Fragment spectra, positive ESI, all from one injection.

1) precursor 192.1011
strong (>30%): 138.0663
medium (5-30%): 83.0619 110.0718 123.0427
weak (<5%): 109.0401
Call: By mass alone: 138.0663 C6H8N3O+. No confident formula. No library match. Elutes at 0.5 min.

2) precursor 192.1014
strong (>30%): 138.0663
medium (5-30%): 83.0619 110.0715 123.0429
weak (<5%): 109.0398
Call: By mass alone: 138.0663 C6H8N3O+. No confident formula. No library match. Elutes at 0.5 min.

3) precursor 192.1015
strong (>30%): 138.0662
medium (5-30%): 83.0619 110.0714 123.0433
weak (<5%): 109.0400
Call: Best ion formula, uncertain: C11H14NO2+. This spectrum alone may not be enough to confirm it. Elutes at 0.8 min.

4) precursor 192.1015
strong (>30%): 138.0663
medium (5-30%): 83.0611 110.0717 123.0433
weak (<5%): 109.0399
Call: By mass alone: 138.0663 C6H8N3O+. No confident formula. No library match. Elutes at 0.8 min.

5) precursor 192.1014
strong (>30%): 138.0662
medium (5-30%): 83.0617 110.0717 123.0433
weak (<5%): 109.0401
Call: By mass alone: 138.0662 C6H8N3O+. No confident formula. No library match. Elutes at 0.9 min.

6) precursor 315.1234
strong (>30%): 105.0340 [C7H5O+ benzoyl] 149.0600 [C9H9O2+ (*CCOC(=O)c1ccccc1)]
medium (5-30%): 150.0619
weak (<5%): 196.0991
Call: [M+H]+ of C18H18O5, probably Diethylene glycol dibenzoate, O=C(OCCOCCOC(=O)c1ccccc1)c1ccccc1. Estimated probability 0.72. Elutes at 1.2 min.
Chance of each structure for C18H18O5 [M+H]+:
  Diethylene glycol dibenzoate, O=C(OCCOCCOC(=O)c1ccccc1)c1ccccc1, p=0.72
  not listed, p=0.28

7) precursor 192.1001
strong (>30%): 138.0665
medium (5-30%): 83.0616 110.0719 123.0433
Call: By mass alone: 138.0665 C6H8N3O+. No confident formula. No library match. Elutes at 1.4 min.

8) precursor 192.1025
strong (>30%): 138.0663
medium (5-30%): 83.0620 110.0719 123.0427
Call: By mass alone: 138.0663 C6H8N3O+. No confident formula. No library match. Elutes at 1.8 min.

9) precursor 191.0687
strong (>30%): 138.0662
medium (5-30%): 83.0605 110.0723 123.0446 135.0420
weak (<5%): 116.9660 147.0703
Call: By mass alone: 138.0662 C6H8N3O+, 83.0605 C4H7N2+. No confident formula. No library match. Elutes at 3.2 min.

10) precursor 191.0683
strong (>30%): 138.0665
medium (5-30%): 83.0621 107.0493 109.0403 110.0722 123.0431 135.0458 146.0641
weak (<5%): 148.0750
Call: By mass alone: 138.0665 C6H8N3O+, 107.0493 C7H7O+. No confident formula. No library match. Elutes at 3.4 min.

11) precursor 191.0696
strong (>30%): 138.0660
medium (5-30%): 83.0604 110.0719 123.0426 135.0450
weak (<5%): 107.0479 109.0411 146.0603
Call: By mass alone: 110.0719 C5H8N3+, 83.0604 C4H7N2+. Possible markers: 110.0719 (histidine immonium). No confident formula. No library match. Elutes at 4.1 min.

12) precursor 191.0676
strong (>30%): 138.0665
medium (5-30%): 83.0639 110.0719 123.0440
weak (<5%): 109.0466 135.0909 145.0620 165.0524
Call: By mass alone: 138.0665 C6H8N3O+. No confident formula. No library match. Elutes at 4.2 min.

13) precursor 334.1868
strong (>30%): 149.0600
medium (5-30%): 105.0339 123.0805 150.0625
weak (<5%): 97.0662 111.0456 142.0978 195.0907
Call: By mass alone: 123.0805 C8H11O+. Candidate ion formulas, none certain: C15H28NO7+ (59% of fragment height). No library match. Elutes at 4.3 min.

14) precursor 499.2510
strong (>30%): 195.0867
medium (5-30%): 121.0612 123.0391 137.0564 155.0679 [C6H12NaO3+] 179.0670 181.0835 196.0901 209.0802 235.1293 237.1098 251.1231 253.1044 [C11H18NaO5+] 267.1158
Call: Best ion formula, uncertain: C23H40NaO10+. Estimated probability 0.52. Elutes at 6.6 min.

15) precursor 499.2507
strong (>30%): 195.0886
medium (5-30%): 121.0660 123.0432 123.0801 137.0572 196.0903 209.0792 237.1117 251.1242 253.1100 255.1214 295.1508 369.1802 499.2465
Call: No confident formula. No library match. Elutes at 6.7 min.

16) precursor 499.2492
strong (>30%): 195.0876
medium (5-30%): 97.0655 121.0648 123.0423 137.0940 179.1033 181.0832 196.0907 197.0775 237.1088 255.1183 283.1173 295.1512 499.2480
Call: By mass alone: 97.0655 C6H9O+. No confident formula. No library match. Elutes at 7.1 min.

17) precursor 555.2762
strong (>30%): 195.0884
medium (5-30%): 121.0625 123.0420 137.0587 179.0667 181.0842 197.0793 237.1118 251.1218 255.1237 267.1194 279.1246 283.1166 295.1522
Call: Reads as siloxane background ion. A better scan would help confirm this. Estimated probability 0.90. Elutes at 8.2 min.

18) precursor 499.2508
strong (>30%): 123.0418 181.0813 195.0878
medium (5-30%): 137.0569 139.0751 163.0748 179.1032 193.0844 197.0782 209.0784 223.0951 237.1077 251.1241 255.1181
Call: Best ion formula, uncertain: C23H40NaO10+. Estimated probability 0.52. Elutes at 8.3 min.

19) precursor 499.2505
strong (>30%): 123.0418 137.0579 181.0824 195.0878 237.1095
medium (5-30%): 121.0632 139.0732 165.0548 193.0808 223.0943 253.1048 [C11H18NaO5+] 255.1214 295.1526 309.1736
Call: Best ion formula, uncertain: C23H40NaO10+. Estimated probability 0.52. Elutes at 8.8 min.

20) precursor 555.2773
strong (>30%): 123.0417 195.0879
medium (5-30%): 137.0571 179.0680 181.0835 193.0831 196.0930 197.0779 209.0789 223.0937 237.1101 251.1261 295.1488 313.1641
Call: No confident formula. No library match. Elutes at 9.0 min.

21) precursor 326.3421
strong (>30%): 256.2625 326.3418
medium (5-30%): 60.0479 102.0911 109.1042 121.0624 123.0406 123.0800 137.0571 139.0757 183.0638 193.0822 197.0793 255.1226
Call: Best ion formula, uncertain: C21H44NO+. A better scan would help confirm this. Elutes at 9.0 min.

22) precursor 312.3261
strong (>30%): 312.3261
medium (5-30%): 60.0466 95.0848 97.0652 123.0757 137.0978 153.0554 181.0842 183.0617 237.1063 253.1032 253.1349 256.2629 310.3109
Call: Best ion formula, uncertain: C20H42NO+. A better scan would help confirm this. Elutes at 9.1 min.

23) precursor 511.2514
strong (>30%): 195.0873
medium (5-30%): 123.0425 137.0574 181.0837 193.0835 196.0921 209.0779 237.1116 251.1237 [C9H19N2O6+] 256.2654 265.1023 267.1190 295.1573 325.1627 [C13H21N6O4+]
Call: Best ion formula, uncertain: C22H35N6O8+. This spectrum alone may not be enough to confirm it. Estimated probability 0.77. Elutes at 9.2 min.
Chance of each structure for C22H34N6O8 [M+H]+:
  CC(NC(=O)C1CCCN1C(=O)CNC(=O)C1CC(O)CN1C(=O)C1CCCN1C(=O)CN)C(=O)O, p=0.52
  not listed, p=0.48

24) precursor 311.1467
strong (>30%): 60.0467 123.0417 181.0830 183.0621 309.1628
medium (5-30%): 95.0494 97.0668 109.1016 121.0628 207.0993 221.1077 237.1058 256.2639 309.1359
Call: Best ion formula, uncertain: C14H24NaO6+. This spectrum alone may not be enough to confirm it. Elutes at 9.2 min.

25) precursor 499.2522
strong (>30%): 123.0411 181.0837 195.0881
medium (5-30%): 121.0622 123.0806 [C8H11O+] 137.0580 179.0681 193.0850 209.0793 223.0953 235.1309 237.1090 255.1200 309.1665
Call: Best ion formula, uncertain: C23H40NaO10+. Estimated probability 0.52. Elutes at 9.3 min.

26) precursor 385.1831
strong (>30%): 121.0624 123.0414 137.0570 181.0825 183.0626 255.1211
medium (5-30%): 138.0637 165.0537 179.0687 179.1037 [C9H16NaO2+] 195.0991 197.0784 209.0789 221.1204
Call: Best ion formula, uncertain: C17H30NaO8+. Estimated probability 0.60. Elutes at 9.3 min.

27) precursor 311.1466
strong (>30%): 121.0623 123.0425 181.0858 183.0618 311.1461 [C14H24NaO6+ (precursor)]
medium (5-30%): 60.0481 85.1020 [C6H13+] 137.0583 165.0521 179.0669 193.0828 207.0943 237.1107 309.1264
Call: Best ion formula, uncertain: C14H24NaO6+. This spectrum alone may not be enough to confirm it. Estimated probability 0.72. Elutes at 9.5 min.

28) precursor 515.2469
strong (>30%): 123.0412 137.0570 181.0828 195.0895 197.0791 237.1095 255.1200
medium (5-30%): 196.0928 209.0791 211.0932 [C6H15N2O6+] 223.0944 251.1260 [C10H15N6O2+] 267.1184 325.1609 [C12H25N2O8+]
Call: Best ion formula, uncertain: C21H35N6O9+. This spectrum alone may not be enough to confirm it. Estimated probability 0.69. Elutes at 9.5 min.

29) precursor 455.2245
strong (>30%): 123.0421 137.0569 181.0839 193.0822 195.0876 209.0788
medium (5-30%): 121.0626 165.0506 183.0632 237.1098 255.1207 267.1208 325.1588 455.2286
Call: Ion C21H36NaO9+, likely [M+Na]+ of C21H36O9; structure open. Estimated probability 0.80. Elutes at 9.6 min.

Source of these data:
MS platform: maXis
Run type: blank
Title: Rat Pelvic Floor Muscles Test Dataset Upload 2
